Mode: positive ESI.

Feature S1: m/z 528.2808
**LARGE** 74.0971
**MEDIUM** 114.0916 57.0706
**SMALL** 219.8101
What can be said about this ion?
Tentative formulas, best first: C26H42NO10+ (56% of fragment height). By mass alone: 114.0916 C6H12NO+, 74.0971 C4H12N+. Eluted at 6.7 min.

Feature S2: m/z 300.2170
**LARGE** 114.0917 [C6H12NO+ (C10H18O3 lost)] 109.1015 [C8H13+ (C8H17NO4 lost)] 146.1176 [C7H16NO2+ (C9H14O2 lost)]
**MEDIUM** 67.0549 [C5H7+] 121.1015 [C9H13+ (C7H17NO4 lost)] 140.1435 [C9H18N+ (C7H12O4 lost)] 166.1233 [C10H16NO+ (C6H14O3 lost)]
**SMALL** 167.1068 [C10H15O2+ (C6H15NO2 lost)] 129.0910 [C7H13O2+ (C9H17NO2 lost)] 137.0959 [C9H13O+ (C7H17NO3 lost)] 199.1323 81.0703 [C6H9+] 300.2182 [precursor] 198.1489 [C11H20NO2+ (C5H10O2 lost)]
Which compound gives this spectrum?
C16H30NO4+; most likely C16H29NO4 as [M+H]+. No structure assigned. Confidence 0.71. Eluted at 6.7 min.

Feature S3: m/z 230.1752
**LARGE** 114.0917 [C6H12NO+ (C6H12O2 lost)] 198.1490 [C11H20NO2+ (CH4O lost)] 135.1169 [C10H15+ (C2H9NO3 lost)]
**MEDIUM** 69.0706 [C5H9+ (C7H15NO3 lost)] 153.1274 [C10H17O+ (C2H7NO2 lost)] 146.1177 [C7H16NO2+ (C5H8O lost)] 152.1436 [C10H18N+ (C2H6O3 lost)] 97.0650 [C6H9O+ (C6H15NO2 lost)]
**SMALL** 57.0706 [C4H9+ (C8H15NO3 lost)] 170.1544 [C10H20NO+ (C2H4O2 lost)] 107.0859 [C8H11+ (C4H13NO3 lost)] 111.1171 [C8H15+ (C4H9NO3 lost)] 129.0913 [C7H13O2+ (C5H11NO lost)] 163.1117 [C11H15O+ (CH9NO2 lost)]
Identity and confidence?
C12H24NO3+; most likely C12H23NO3 as [M+H]+. No structure assigned. Confidence 0.87. Eluted at 6.7 min.

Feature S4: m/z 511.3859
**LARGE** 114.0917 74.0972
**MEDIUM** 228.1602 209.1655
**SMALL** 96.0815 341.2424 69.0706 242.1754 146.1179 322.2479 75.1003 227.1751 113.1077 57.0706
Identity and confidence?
Tentative formulas, best first: C27H51N4O5+ (78% of fragment height). By mass alone: 146.1179 C7H16NO2+, 114.0917 C6H12NO+, 96.0815 C6H10N+, 74.0972 C4H12N+, 69.0706 C5H9+. Eluted at 6.8 min.

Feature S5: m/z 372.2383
**LARGE** 114.0917 [C6H12NO+] 74.0971 [C4H12N+] 146.1176 [C7H16NO2+] 149.0964 [C10H13O+]
**MEDIUM** 111.0447 [C6H7O2+] 195.1023 [C11H15O3+ (C8H19NO3 lost)]
**SMALL** 294.2063 121.1016 [C9H13+] 131.0858 [C10H11+] 107.0862 [C8H11+] 129.0914 [C7H13O2+] 181.1229 [C11H17O2+ (C8H17NO4 lost)] 69.0707 [C5H9+] 146.1050
What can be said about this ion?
C19H34NO6+; most likely C19H33NO6 as [M+H]+. No structure assigned. Likely class: Fatty Acyls. Confidence 0.89. Eluted at 6.8 min.

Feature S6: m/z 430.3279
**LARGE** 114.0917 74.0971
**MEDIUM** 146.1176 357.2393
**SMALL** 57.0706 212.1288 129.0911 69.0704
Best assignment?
Tentative formulas, best first: C22H44N3O5+ (83% of fragment height). The first would be C22H43N3O5 as [M+H]+. Assuming C22H44N3O5+: fragment formulas: 357.2393 C18H33N2O5+, 212.1288 C11H18NO3+, 146.1176 C7H16NO2+, 114.0917 C6H12NO+, 74.0971 C4H12N+, 57.0706 C4H9+. Eluted at 6.8 min.

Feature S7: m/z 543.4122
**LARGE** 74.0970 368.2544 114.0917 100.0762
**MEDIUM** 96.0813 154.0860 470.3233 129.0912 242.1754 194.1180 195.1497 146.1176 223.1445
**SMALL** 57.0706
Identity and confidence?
By mass alone: 129.0912 C7H13O2+, 114.0917 C6H12NO+, 100.0762 C5H10NO+, 96.0813 C6H10N+, 74.0970 C4H12N+. Eluted at 6.8 min.

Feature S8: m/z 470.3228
**LARGE** 114.0917 [C6H12NO+] 74.0971 [C4H12N+]
**MEDIUM** 242.1751 [C13H24NO3+] 146.1176 [C7H16NO2+]
**SMALL** 96.0813 [C6H10N+] 368.2540 259.2014 100.0761 [C5H10NO+] 129.0912 [C7H13O2+] 69.0706 [C5H9+] 241.1915 [C13H25N2O2+] 57.0706 [C4H9+] 195.1499 217.9325
What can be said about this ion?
Best ion formula, uncertain: C24H44N3O6+. Confidence 0.55. Eluted at 6.8 min.

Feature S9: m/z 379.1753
**LARGE** 114.0917
**MEDIUM** 219.2567 74.0971 379.1728 [precursor] 109.0653 [C7H9O+] 83.0498 [C5H7O+] 301.1435 69.0705 [C5H9+] 241.1220 185.0965 [C13H13O+ (C7H14O6 lost)] 283.1331 [C18H19O3+ (C2H8O4 lost)] 231.1387 [C15H19O2+ (C5H8O5 lost)] 269.1178 [C17H17O3+ (C3H10O4 lost)] 185.1334 [C14H17+ (C6H10O7 lost)]
What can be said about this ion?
C20H27O7+; most likely C20H26O7 as [M+H]+. No structure assigned. Confidence 0.93. Eluted at 6.8 min.
Possible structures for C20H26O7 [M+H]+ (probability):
Chaparrinone, CC1=CC(=O)C(O)C2(C)C1CC1OC(=O)CC3C(C)C(O)C4(O)OCC13C42, p=15%
CC12CCC3C(=CC4OC(=O)C5(C)C4C34CCC5(O)OC4)C1(O)OCC2O, p=5%
none of these, p=80%

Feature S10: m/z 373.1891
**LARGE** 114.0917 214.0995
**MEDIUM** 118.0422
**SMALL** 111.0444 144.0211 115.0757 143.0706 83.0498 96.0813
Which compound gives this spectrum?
By mass alone: 114.0917 C6H12NO+, 111.0444 C6H7O2+. Eluted at 6.9 min.

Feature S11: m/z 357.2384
**LARGE** 255.1699 96.0812 [C6H10N+] 114.0916 [C6H12NO+] 100.0760 [C5H10NO+] 195.1490 [C11H19N2O+ (C7H14O4 lost)]
**MEDIUM** 154.0863 [C8H12NO2+] 223.1460 110.0602 [C6H8NO+] 57.0705 [C4H9+] 82.0654 [C5H8N+] 74.0970 [C4H12N+] 209.1327 [C16H17+ (C2H16N2O5 lost)] 195.1177 [C15H15+ (C3H18N2O5 lost)] 85.0653 [C5H9O+]
Best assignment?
C18H33N2O5+; most likely C18H32N2O5 as [M+H]+. No structure assigned. Confidence 0.92. Eluted at 6.9 min.

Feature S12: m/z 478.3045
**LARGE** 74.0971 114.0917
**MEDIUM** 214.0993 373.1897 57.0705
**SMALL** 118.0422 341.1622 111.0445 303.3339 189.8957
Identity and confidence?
By mass alone: 114.0917 C6H12NO+, 74.0971 C4H12N+, 57.0705 C4H9+. Eluted at 6.9 min.

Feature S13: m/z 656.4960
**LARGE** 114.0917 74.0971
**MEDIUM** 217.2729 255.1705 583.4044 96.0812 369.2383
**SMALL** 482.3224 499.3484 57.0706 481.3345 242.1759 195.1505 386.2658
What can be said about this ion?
By mass alone: 114.0917 C6H12NO+, 96.0812 C6H10N+, 74.0971 C4H12N+. Eluted at 6.9 min.

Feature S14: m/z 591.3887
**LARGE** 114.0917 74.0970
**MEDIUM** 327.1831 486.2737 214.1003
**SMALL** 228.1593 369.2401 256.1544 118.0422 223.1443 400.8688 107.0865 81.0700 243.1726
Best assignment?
By mass alone: 114.0917 C6H12NO+, 81.0700 C6H9+, 74.0970 C4H12N+. Eluted at 6.9 min.

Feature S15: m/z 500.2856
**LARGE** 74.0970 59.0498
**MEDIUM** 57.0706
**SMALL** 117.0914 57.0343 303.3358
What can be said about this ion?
Tentative formulas, best first: C25H42NO9+ (65% of fragment height). Assuming C25H42NO9+: fragment formulas: 117.0914 C6H13O2+, 59.0498 C3H7O+, 57.0706 C4H9+. Eluted at 7.0 min.

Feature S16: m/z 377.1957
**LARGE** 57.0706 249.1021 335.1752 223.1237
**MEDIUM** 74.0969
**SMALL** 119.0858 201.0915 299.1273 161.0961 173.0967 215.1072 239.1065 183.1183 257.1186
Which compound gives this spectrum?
By mass alone: 119.0858 C9H11+, 74.0969 C4H12N+. Eluted at 7.0 min.

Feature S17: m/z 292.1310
**LARGE** 118.0420 [C8H6O+•]
**MEDIUM** 111.0443 [C6H7O2+ (C8H11N3O2 lost)] 143.0701 [C7H11O3+ (C7H7N3O lost)] 115.0760 [C6H11O2+ (C8H7N3O2 lost)] 74.0968 [C4H12N+]
**SMALL** 114.0916 [C6H12NO+ (C8H6N2O3 lost)] 161.0809 [C7H13O4+ (C7H5N3 lost)] 150.0684 129.0544 83.0493 228.0782 260.1042 232.1091 289.7518
Best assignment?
Best ion formula, uncertain: C14H18N3O4+. Confidence 0.69. Eluted at 7.0 min.

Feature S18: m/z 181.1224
**LARGE** 181.1223 [precursor] 135.1170 [C10H15+ (CH2O2 lost)]
**MEDIUM** 163.1118 [C11H15O+ (H2O lost)] 107.0859 [C8H11+ (C3H6O2 lost)] 121.1014 [C9H13+ (C2H4O2 lost)] 95.0860 [C7H11+ (C4H6O2 lost)]
**SMALL** 145.1012 [C11H13+ (2 H2O lost)] 93.0704 [C7H9+ (C4H8O2 lost)] 139.0753 [C8H11O2+ (C3H6 lost)] 157.9482 81.0704 [C6H9+ (C5H8O2 lost)] 121.0653 [C8H9O+ (C3H8O lost)] 123.0806 [C8H11O+ (C3H6O lost)] 125.0596 [C7H9O2+ (C4H8 lost)]
What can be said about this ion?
Likely Dihydroactinidiolide, CC1(C)CCCC2(C)OC(=O)C=C12 (C11H16O2, [M+H]+). Likely class: Benzofurans. Confidence 0.83. Eluted at 7.0 min.
Possible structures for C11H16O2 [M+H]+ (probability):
Dihydroactinidiolide, CC1(C)CCCC2(C)OC(=O)C=C12, p=83%
none of these, p=17%

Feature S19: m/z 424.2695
**LARGE** 74.0971 [C4H12N+]
**MEDIUM** 57.0705 [C4H9+] 218.0427
**SMALL** 303.3345
What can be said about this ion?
Best ion formula, uncertain: C23H38NO6+. Confidence 0.56. Eluted at 7.1 min.

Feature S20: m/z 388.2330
**LARGE** 114.0917 [C6H12NO+] 115.0757 [C6H11O2+]
**MEDIUM** 74.0970 [C4H12N+] 96.0812 [C6H10N+] 224.1284 [C12H18NO3+ (C7H16O4 lost)] 55.0550 [C4H7+]
**SMALL** 206.1177 [C12H16NO2+ (C7H18O5 lost)] 73.0654 [C4H9O+] 111.0442 [C6H7O2+] 178.1222 228.1599 [C12H22NO3+ (C7H12O4 lost)] 69.0706 129.0910 83.0495
Identity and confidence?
C19H34NO7+; most likely C19H33NO7 as [M+H]+. No structure assigned. Confidence 0.88. Eluted at 7.1 min.

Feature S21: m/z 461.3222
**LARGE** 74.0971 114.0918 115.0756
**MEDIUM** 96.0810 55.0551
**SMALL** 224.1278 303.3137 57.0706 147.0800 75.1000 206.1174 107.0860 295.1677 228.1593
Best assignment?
By mass alone: 115.0756 C6H11O2+, 114.0918 C6H12NO+, 107.0860 C8H11+, 96.0810 C6H10N+, 74.0971 C4H12N+. Eluted at 7.1 min.

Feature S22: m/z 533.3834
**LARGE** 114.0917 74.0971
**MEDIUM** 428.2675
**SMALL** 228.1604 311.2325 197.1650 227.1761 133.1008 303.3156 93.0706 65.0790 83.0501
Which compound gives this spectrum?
By mass alone: 114.0917 C6H12NO+, 74.0971 C4H12N+. Eluted at 7.4 min.

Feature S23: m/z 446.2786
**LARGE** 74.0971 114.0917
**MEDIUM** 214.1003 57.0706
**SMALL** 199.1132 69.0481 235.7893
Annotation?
By mass alone: 114.0917 C6H12NO+, 74.0971 C4H12N+. Eluted at 7.4 min.

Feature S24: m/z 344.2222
**LARGE** 185.0962 [C13H13O+ (C8H17NO2 lost)] 74.0971 [C4H12N+] 344.2224 [precursor]
**MEDIUM** 202.1227 [C13H16NO+ (C8H14O2 lost)] 98.0606 [C5H8NO+] 273.1637 157.1014 [C12H13+ (C9H17NO3 lost)] 57.0707 [C4H9+]
**SMALL** 291.1742 95.0862 [C7H11+] 123.0806 [C8H11O+] 326.2125 [C21H28NO2+ (H2O lost)] 159.1165 [C12H15+ (C9H15NO3 lost)] 143.0862 [C11H11+]
Best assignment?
Best ion formula, uncertain: C21H30NO3+. Confidence 0.85. Eluted at 7.4 min.

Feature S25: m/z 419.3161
**LARGE** 71.0862 [C5H11+] 149.0235 [C8H5O3+] 74.0971 57.0707 [C4H9+] 85.1018 [C6H13+]
**MEDIUM** 145.1010 [C11H13+] 107.0856 [C8H11+]
**SMALL** 211.1131 [C15H15O+] 123.0805 [C8H11O+] 239.1413 213.1273 [C15H17O+] 187.1119 [C13H15O+] 133.1015 [C10H13+] 119.0857 [C9H11+]
What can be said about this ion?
C26H43O4+; most likely C26H42O4 as [M+H]+. No structure assigned. Likely class: Benzene and substituted derivatives. Confidence 0.91. Eluted at 7.5 min.
Possible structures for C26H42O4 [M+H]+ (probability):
Diisononyl phthalate, CC(C)CCCCCCOC(=O)c1ccccc1C(=O)OCCCCCCC(C)C, p=30%
Bis(3,5,5-trimethylhexyl) phthalate, CC(CCOC(=O)c1ccccc1C(=O)OCCC(C)CC(C)(C)C)CC(C)(C)C, p=5%
bis(2,4-dimethylheptyl) benzene-1,2-dicarboxylate, CCCC(C)CC(C)COC(=O)c1ccccc1C(=O)OCC(C)CC(C)CCC, p=3%
none of these, p=62%

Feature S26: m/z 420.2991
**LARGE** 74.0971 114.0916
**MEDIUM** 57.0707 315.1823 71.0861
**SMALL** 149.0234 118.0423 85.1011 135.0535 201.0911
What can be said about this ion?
By mass alone: 149.0234 C8H5O3+, 114.0916 C6H12NO+, 74.0971 C4H12N+, 71.0861 C5H11+. Eluted at 7.5 min.

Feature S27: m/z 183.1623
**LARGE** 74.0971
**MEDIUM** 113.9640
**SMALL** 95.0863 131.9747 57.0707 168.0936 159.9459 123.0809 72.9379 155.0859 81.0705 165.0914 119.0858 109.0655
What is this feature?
By mass alone: 74.0971 C4H12N+. Eluted at 7.6 min.

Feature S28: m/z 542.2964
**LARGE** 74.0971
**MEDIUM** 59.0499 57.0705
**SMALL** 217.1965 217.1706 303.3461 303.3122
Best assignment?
By mass alone: 74.0971 C4H12N+, 57.0705 C4H9+. Eluted at 7.6 min.

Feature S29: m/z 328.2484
**LARGE** 74.0971 [C4H12N+]
**MEDIUM** 217.1731 57.0706 [C4H9+]
**SMALL** 217.2000 303.3181 80.0938 216.2418 281.2390 127.9639 164.1904 273.9172 109.0186 64.9783
What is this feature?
The ion is C18H34NO4+. This scan alone may not settle the call. Confidence 0.92. Eluted at 7.7 min.

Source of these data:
Source given for the study: environmental samples
Acquired on: Q Exactive HF
Preparation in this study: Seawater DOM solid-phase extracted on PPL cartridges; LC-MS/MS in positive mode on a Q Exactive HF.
This injection: material: seawater dissolved organic matter; extract: PPL solid-phase extraction; method: LC-MS/MS positive mode, Q Exactive HF; setting: ocean cast 43
Study: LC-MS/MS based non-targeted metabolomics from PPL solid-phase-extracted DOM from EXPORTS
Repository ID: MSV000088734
